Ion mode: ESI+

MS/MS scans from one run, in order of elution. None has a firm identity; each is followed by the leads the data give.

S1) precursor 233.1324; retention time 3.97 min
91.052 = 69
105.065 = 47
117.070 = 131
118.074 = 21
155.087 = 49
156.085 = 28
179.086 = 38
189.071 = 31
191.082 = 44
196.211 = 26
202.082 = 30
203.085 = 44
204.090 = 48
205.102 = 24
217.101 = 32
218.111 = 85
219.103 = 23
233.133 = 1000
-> Composition C18H17+; not identified further. A better scan would help confirm this.

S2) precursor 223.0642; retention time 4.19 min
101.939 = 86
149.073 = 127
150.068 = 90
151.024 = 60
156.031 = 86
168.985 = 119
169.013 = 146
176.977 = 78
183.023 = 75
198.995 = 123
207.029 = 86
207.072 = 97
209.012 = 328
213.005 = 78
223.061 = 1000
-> Likely siloxane background ion. A better scan would help confirm this. Estimated probability 0.93.

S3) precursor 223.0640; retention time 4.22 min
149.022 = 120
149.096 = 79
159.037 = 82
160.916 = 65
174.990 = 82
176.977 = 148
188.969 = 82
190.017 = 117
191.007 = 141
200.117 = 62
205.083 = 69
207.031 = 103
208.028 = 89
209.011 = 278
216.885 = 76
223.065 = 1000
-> Likely siloxane background ion. A better scan would help confirm this. Estimated probability 0.93.

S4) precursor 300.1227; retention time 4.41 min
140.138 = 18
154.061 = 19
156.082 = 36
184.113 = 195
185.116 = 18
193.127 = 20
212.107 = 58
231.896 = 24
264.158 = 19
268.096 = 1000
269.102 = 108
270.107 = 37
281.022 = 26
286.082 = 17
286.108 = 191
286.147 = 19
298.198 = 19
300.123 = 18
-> Mass differences fit CH4O to 268.096. Candidate ion formulas, none certain: C17H18NO4+ 0.23. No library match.

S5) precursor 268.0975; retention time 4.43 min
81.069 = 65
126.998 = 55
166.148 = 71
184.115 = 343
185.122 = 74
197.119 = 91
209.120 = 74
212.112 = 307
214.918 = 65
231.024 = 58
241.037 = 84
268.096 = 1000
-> Composition C16H14NO3+; not identified further. A better scan would help confirm this.

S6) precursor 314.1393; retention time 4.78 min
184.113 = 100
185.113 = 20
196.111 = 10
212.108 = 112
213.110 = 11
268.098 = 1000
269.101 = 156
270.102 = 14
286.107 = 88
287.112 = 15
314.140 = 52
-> Composition C18H20NO4+; not identified further. A better scan would help confirm this.

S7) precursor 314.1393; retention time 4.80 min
184.113 = 141 C13H14N+ (loss of C5H6O4)
185.117 = 16
212.107 = 120 C14H14NO+ (loss of C4H6O3)
213.111 = 15
268.097 = 1000 C16H14NO3+ (loss of C2H6O)
269.100 = 173
270.104 = 17
286.108 = 104 C16H16NO4+ (loss of C2H4)
287.111 = 17
314.139 = 44 C18H20NO4+ (precursor)
-> Likely Coumarin 314, CCOC(=O)c1cc2cc3c4c(c2oc1=O)CCCN4CCC3 (C18H19NO4, [M+H]+). Class: Coumarins and derivatives. Estimated probability 0.90.
Possible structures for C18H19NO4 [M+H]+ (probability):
Coumarin 314, CCOC(=O)c1cc2cc3c4c(c2oc1=O)CCCN4CCC3 (0.90)
other (0.10)

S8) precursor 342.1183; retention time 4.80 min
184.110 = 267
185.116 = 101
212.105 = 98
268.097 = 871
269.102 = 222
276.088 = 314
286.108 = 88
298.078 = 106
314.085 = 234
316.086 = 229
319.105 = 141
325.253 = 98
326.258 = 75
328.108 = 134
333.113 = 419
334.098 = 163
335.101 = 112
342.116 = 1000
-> Likely metal adduct ion. Estimated probability 0.51.

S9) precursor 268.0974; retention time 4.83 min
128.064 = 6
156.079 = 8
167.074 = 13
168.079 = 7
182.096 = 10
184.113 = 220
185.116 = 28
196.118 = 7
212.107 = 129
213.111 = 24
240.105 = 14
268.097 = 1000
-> Composition C16H14NO3+; not identified further. May be an in-source fragment.

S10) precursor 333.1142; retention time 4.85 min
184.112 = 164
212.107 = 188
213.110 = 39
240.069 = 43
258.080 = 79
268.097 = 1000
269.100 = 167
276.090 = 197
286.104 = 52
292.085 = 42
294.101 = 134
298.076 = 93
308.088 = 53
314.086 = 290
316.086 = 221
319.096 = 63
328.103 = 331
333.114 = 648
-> Likely metal adduct ion. Estimated probability 0.62.

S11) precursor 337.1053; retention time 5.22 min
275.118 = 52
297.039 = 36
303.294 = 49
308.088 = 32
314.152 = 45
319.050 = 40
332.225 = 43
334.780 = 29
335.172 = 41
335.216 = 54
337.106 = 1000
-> Best ion formula, uncertain: C18H18NaO5+. A better scan would help confirm this.

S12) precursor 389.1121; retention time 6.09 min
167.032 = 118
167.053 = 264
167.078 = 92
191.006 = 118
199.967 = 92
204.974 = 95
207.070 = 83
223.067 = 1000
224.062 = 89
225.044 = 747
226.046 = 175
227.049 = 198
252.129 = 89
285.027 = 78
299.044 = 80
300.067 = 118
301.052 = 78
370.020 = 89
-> Best ion formula, uncertain: C20H16F3N2O3+. A better scan would help confirm this.

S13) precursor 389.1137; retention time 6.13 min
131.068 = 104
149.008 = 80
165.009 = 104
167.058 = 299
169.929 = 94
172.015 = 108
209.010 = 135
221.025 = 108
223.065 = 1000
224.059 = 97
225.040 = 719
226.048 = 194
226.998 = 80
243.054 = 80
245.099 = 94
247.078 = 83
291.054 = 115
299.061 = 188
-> Best ion formula, uncertain: C22H17N2O5+. Some main peaks are unassigned, so the spectrum may be mixed.

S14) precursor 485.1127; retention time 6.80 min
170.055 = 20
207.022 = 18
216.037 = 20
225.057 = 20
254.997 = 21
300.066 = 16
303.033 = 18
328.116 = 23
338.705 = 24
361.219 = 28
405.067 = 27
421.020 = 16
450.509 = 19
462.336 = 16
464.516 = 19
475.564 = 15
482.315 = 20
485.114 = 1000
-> Best ion formula, uncertain: C23H21F3N2NaO3S+. This ion alone may not settle the call.

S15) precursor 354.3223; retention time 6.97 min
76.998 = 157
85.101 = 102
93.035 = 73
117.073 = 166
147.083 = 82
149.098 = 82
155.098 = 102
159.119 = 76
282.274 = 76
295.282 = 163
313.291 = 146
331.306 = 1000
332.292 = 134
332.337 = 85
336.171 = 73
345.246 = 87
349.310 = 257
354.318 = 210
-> Fragments with one fitting formula: 85.101 C6H13+. No formula scored well. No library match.

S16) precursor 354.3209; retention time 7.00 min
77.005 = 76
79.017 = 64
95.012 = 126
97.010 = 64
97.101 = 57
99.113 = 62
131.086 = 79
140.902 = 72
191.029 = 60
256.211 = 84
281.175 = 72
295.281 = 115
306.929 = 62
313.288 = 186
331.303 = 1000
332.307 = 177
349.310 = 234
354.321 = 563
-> Fragments with one fitting formula: 131.086 C10H11+, 97.101 C7H13+, 95.012 C5H3O2+, 79.017 C5H3O+. No formula scored well. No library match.

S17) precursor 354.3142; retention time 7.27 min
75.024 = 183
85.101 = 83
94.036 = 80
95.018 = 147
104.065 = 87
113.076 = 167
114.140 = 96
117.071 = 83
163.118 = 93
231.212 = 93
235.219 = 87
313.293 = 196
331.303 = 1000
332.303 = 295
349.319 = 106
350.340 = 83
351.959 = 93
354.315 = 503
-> Fragments with one fitting formula: 85.101 C6H13+. No formula scored well. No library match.

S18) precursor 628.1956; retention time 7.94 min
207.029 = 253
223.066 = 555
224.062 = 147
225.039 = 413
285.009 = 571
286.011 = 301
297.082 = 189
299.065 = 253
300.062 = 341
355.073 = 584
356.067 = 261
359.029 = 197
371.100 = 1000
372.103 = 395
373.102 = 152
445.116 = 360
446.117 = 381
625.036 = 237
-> Likely siloxane background ion. Estimated probability 0.95.

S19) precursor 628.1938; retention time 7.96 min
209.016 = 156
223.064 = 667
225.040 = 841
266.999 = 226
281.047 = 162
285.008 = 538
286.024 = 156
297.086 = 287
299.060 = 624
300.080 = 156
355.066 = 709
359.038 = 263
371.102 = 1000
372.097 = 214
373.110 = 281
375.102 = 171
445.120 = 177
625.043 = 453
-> Likely siloxane background ion. A better scan would help confirm this. Estimated probability 0.93.

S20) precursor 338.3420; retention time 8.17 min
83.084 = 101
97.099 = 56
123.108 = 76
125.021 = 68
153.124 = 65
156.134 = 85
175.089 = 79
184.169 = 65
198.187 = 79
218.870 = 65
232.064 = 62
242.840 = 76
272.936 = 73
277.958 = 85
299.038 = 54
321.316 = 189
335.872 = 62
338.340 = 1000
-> C22H44NO+; most likely C22H43NO as [M+H]+. No structure assigned.

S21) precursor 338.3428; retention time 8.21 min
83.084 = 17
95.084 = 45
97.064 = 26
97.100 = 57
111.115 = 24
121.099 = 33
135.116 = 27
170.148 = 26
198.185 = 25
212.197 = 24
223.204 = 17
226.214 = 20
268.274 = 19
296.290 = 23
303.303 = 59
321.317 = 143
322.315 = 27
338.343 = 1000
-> Best ion formula, uncertain: C22H44NO+.

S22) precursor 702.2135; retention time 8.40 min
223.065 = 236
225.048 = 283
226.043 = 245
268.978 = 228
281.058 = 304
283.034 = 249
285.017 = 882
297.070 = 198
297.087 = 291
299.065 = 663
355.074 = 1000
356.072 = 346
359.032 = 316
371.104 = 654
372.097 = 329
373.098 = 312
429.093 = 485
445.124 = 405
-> Likely siloxane background ion. A better scan would help confirm this. Estimated probability 0.93.

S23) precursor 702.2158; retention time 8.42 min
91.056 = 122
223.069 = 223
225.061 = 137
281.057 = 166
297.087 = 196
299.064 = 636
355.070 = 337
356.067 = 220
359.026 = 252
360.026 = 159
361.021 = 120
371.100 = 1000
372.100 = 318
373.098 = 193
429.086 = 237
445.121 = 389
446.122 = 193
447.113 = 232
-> Likely siloxane background ion. Estimated probability 0.95.

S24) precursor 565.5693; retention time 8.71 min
114.100 = 30
203.051 = 25
210.060 = 24
233.120 = 33
281.293 = 98 C18H37N2+
282.279 = 530 C18H36NO+
283.282 = 99
299.303 = 148
299.347 = 28
300.310 = 37
309.330 = 69
310.311 = 566 C20H40NO+
311.312 = 119
327.337 = 109 C20H43N2O+
397.984 = 30
520.822 = 41
547.553 = 26 C36H71N2O+ (loss of H2O)
565.567 = 1000 C36H73N2O2+ (precursor)
-> C36H73N2O2+; most likely C36H72N2O2 as [M+H]+. No structure assigned. A better scan would help confirm this. Estimated probability 0.71.
Possible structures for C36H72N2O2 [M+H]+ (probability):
N-[2-(hexadecanoylamino)ethyl]octadecanamide, CCCCCCCCCCCCCCCCCC(=O)NCCNC(=O)CCCCCCCCCCCCCCC (0.52)
other (0.48)

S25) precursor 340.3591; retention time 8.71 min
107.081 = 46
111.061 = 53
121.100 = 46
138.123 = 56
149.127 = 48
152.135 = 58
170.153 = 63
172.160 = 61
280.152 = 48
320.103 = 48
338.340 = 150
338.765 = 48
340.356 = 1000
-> Best ion formula, uncertain: C22H46NO+. A better scan would help confirm this.
